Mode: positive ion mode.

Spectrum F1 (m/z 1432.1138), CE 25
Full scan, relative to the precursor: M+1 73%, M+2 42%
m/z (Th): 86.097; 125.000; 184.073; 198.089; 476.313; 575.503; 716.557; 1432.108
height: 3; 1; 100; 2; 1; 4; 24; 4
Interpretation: A weak lead: PC O-32:2, C40H78NO7P, [2M+H]+. This ion alone may not settle the call. RT 9.9 min.
Peak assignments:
- 1432.108: precursor
- 184.073: C5H15NO4P+

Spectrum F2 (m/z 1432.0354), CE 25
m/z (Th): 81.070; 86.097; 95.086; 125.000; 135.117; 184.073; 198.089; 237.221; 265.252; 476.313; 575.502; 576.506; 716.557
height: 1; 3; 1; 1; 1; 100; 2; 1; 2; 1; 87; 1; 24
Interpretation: Ion formula C78H149N2O16P2+; adduct and structure open. This ion alone may not settle the call. Much of the strong signal is not assigned to this ion. RT 9.9 min.

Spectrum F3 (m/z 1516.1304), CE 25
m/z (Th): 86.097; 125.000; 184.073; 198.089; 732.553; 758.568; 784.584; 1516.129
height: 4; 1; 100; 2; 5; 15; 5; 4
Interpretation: Likely the lipid PC 34:2 (C42H80NO8P, [2M+H]+). This ion alone may not settle the call. RT 9.8 min.
Peak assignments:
- 1516.129: precursor
- 184.073: C5H15NO4P+

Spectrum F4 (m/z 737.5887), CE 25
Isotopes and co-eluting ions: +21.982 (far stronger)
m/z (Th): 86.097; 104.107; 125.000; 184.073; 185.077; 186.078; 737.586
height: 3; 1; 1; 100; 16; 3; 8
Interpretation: A weak lead: PC O-32:0;O, C40H82NO8P, [M+H]+. What was isolated is the M+1 isotope of that ion. RT 9.6 min.

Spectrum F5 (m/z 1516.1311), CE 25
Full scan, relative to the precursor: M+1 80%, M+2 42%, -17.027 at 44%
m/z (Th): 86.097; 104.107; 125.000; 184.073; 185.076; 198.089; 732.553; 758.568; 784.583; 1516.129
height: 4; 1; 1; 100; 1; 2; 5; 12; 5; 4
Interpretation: A weak lead: PC 34:2, C42H80NO8P, [2M+H]+. This ion alone may not settle the call. RT 9.9 min.
Peak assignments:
- 1516.129: precursor
- 184.073: C5H15NO4P+

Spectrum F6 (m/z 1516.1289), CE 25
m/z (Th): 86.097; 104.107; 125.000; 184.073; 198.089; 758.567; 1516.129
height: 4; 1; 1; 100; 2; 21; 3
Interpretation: Likely the lipid PC 34:2 (C42H80NO8P, [2M+H]+). This ion alone may not settle the call. RT 9.6 min.
Peak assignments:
- 1516.129: precursor
- 184.073: C5H15NO4P+

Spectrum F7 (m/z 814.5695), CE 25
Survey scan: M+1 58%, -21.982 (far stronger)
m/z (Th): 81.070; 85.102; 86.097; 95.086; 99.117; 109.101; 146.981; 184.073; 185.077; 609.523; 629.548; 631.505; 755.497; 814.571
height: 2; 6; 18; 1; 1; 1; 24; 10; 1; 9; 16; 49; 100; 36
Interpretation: Ion formula C46H82NNaO7P+; adduct and structure open. Likely class: Glycerophospholipids. RT 9.8 min.
Peak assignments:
- 814.571: precursor
- 629.548: C39H74NaO4+
- 146.981: C2H5NaO4P+
- 86.097: C5H12N+
- 85.102: C6H13+

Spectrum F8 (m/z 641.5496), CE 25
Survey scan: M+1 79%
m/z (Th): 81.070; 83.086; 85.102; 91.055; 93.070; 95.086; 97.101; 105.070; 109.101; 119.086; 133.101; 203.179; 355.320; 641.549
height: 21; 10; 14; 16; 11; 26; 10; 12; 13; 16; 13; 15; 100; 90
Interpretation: Ion formula probably C42H73O4+. RT 9.9 min.
Peak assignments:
- 641.549: precursor
- 355.320: C22H43O3+
- 203.179: C15H23+
- 133.101: C10H13+
- 119.086: C9H11+
- 109.101: C8H13+
- 105.070: C8H9+
- 97.101: C7H13+
- 95.086: C7H11+
- 93.070: C7H9+
- 91.055: C7H7+
- 85.102: C6H13+
- 83.086: C6H11+
- 81.070: C6H9+

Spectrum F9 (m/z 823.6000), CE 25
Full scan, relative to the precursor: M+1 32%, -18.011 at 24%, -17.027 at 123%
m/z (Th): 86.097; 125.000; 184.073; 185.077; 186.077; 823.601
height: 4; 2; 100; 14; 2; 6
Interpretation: Ion formula probably C47H85NO8P+. RT 9.9 min.

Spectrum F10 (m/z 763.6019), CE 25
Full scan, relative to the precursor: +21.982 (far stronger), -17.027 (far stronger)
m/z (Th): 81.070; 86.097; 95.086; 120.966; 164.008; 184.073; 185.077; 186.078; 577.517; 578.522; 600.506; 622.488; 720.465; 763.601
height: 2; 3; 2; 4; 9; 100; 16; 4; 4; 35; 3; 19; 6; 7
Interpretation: Lipid PC 34:0 (C42H84NO8P, [M+H]+); chains and positions are not fixed. What was isolated is the M+1 isotope of that ion. RT 9.8 min.

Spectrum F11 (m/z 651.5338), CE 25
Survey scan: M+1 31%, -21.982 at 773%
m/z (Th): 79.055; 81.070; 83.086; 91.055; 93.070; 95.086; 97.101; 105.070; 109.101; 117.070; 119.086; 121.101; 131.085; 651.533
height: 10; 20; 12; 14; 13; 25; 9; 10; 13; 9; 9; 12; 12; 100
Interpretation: Ion formula probably C43H71O4+. RT 9.8 min.
Peak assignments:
- 651.533: precursor
- 131.085: C10H11+
- 121.101: C9H13+
- 119.086: C9H11+
- 117.070: C9H9+
- 109.101: C8H13+
- 105.070: C8H9+
- 97.101: C7H13+
- 95.086: C7H11+
- 93.070: C7H9+
- 91.055: C7H7+
- 83.086: C6H11+
- 81.070: C6H9+
- 79.055: C6H7+

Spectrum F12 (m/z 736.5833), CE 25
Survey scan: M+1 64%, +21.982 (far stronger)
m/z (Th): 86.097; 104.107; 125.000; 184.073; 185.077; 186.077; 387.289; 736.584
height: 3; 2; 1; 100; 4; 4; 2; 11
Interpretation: A weak lead: PC O-32:0;O, C40H82NO8P, [M+H]+. RT 9.7 min.
Peak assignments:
- 736.584: precursor
- 184.073: C5H15NO4P+

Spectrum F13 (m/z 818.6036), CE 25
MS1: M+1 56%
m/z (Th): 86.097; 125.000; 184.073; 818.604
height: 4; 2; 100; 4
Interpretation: Likely formula C48H84NO7P ([M+H]+, ion C48H85NO7P+). Likely class: Glycerophospholipids. RT 9.8 min.
Peak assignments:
- 818.604: precursor
- 184.073: C5H15NO4P+

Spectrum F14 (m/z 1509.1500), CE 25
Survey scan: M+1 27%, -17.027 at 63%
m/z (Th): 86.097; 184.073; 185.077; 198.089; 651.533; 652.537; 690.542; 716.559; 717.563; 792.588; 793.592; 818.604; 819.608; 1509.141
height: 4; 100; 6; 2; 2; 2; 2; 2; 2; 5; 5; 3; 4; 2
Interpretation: Likely the lipid PC 33:1 (C41H80NO8P, [2M+NH4]+). This ion alone may not settle the call. RT 9.9 min.
Peak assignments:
- 184.073: C5H15NO4P+

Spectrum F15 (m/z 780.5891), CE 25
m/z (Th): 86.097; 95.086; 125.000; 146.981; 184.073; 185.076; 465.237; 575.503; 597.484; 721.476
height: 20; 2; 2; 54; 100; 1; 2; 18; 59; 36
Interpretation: Ion formula probably C45H83NO7P+. The spectrum may be mixed. RT 9.6 min.
Peak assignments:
- 597.484: C32H70O7P+
- 575.503: C37H67O4+
- 184.073: C5H15NO4P+
- 86.097: C5H12N+

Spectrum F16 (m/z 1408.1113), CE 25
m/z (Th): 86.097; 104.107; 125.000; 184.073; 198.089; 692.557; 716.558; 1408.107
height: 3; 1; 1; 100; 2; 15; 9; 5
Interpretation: Likely the lipid PC O-31:1 (C39H78NO7P, [2M+H]+). This ion alone may not settle the call. RT 10.0 min.
Peak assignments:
- 1408.107: precursor
- 184.073: C5H15NO4P+

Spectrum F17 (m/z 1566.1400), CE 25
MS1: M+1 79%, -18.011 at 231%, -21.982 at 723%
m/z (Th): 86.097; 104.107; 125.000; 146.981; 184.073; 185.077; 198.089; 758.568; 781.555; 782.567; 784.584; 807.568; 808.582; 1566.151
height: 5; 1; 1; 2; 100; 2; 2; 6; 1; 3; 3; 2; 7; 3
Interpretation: Ion formula probably C86H164N2NaO16P2+. RT 9.7 min.
Peak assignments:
- 1566.151: precursor
- 86.097: C5H12N+

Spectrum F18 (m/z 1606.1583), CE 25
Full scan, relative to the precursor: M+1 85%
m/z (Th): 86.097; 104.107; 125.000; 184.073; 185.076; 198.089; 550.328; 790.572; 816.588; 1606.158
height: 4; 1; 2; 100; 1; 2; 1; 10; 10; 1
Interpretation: A weak lead: PC O-38:6, C46H82NO7P, [2M+Na]+. This ion alone may not settle the call. RT 9.7 min.
Peak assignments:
- 1606.158: precursor
- 86.097: C5H12N+

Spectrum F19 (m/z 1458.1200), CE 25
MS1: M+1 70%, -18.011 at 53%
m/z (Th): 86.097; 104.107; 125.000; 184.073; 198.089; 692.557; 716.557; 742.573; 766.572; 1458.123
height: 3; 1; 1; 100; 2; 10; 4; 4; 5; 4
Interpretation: Likely the lipid PC O-32:1 (C40H80NO7P, [2M+Na]+). This ion alone may not settle the call. RT 10.0 min.

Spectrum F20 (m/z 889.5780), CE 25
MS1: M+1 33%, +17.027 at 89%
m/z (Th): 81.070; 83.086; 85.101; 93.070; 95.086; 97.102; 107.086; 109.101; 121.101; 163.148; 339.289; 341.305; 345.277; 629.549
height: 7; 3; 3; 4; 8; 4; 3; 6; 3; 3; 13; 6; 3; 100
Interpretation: A weak lead: PI 38:3, C47H85O13P, [M+H]+. RT 9.8 min.
Peak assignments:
- 629.549: C41H73O4+
- 341.305: C21H41O3+
- 339.289: C21H39O3+
- 109.101: C8H13+
- 95.086: C7H11+
- 81.070: C6H9+

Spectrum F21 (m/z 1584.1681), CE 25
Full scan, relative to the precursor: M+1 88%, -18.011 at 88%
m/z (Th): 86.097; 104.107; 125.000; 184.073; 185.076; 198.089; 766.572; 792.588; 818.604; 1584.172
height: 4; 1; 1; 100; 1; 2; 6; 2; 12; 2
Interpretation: Likely the lipid PC O-38:6 (C46H82NO7P, [2M+H]+). This ion alone may not settle the call. RT 9.9 min.
Peak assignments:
- 1584.172: precursor
- 184.073: C5H15NO4P+

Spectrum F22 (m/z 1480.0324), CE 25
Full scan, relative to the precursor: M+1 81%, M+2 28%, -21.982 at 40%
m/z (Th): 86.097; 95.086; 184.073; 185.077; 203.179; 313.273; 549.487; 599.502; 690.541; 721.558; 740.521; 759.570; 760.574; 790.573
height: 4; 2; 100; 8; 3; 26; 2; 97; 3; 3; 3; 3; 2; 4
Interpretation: Ion formula probably C82H149N2O16P2+. This ion alone may not settle the call. RT 9.8 min.

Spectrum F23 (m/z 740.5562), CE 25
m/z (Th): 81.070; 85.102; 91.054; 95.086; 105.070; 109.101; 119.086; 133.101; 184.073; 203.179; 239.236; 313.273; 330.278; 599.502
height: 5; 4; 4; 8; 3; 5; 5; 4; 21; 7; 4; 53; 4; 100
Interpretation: Ion formula probably C42H79NO7P+. The spectrum may be mixed. RT 9.7 min.

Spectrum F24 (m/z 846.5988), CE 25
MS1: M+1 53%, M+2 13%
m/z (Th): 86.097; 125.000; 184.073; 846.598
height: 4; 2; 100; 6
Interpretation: Likely formula C49H84NO8P ([M+H]+, ion C49H85NO8P+). Likely class: Glycerophospholipids. RT 9.8 min.
Peak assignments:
- 846.598: precursor
- 184.073: C5H15NO4P+

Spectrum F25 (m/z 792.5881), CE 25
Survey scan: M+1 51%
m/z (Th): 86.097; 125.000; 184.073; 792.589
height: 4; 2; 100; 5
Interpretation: Likely the lipid PC O-38:6 (C46H82NO7P, [M+H]+). RT 9.8 min.
Peak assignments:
- 792.589: precursor
- 184.073: C5H15NO4P+

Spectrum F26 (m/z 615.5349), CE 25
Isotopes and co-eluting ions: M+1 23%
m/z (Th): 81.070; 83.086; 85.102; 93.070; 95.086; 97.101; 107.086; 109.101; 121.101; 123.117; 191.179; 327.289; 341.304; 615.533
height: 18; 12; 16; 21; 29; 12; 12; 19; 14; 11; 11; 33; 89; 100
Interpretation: Ion formula probably C40H71O4+. Likely class: Glycerolipids. RT 9.6 min.
Peak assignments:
- 615.533: precursor
- 341.304: C21H41O3+
- 327.289: C20H39O3+
- 191.179: C14H23+
- 123.117: C9H15+
- 121.101: C9H13+
- 109.101: C8H13+
- 107.086: C8H11+
- 97.101: C7H13+
- 95.086: C7H11+
- 93.070: C7H9+
- 85.102: C6H13+
- 83.086: C6H11+
- 81.070: C6H9+

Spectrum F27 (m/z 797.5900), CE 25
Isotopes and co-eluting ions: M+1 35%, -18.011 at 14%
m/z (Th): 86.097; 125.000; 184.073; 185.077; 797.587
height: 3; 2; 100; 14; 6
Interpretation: Ion formula probably C45H83NO8P+. RT 9.8 min.

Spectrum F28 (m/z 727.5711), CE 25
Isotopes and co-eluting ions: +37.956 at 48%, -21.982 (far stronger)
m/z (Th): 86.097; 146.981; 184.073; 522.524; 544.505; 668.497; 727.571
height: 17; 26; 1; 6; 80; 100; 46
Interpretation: Ion formula C39H81N2NaO6P+; adduct and structure open. RT 9.7 min.
Peak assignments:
- 727.571: precursor
- 544.505: C34H67NNaO2+
- 522.524: C34H68NO2+
- 146.981: C2H5NaO4P+
- 86.097: C5H12N+

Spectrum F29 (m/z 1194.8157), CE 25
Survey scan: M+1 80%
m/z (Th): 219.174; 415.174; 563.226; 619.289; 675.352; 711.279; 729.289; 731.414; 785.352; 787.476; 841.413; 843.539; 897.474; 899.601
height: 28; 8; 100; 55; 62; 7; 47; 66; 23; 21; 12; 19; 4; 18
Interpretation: Ion formula probably C73H112NO12+. RT 9.9 min.
Peak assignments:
- 843.539: C52H75O9+
- 787.476: C48H67O9+
- 785.352: C45H53O12+
- 731.414: C44H59O9+
- 729.289: C41H45O12+
- 675.352: C40H51O9+
- 415.174: C23H27O7+
- 219.174: C15H23O+

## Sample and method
Organism: Homo sapiens
MS platform: ABI Sciex 6600 TripleTOF
This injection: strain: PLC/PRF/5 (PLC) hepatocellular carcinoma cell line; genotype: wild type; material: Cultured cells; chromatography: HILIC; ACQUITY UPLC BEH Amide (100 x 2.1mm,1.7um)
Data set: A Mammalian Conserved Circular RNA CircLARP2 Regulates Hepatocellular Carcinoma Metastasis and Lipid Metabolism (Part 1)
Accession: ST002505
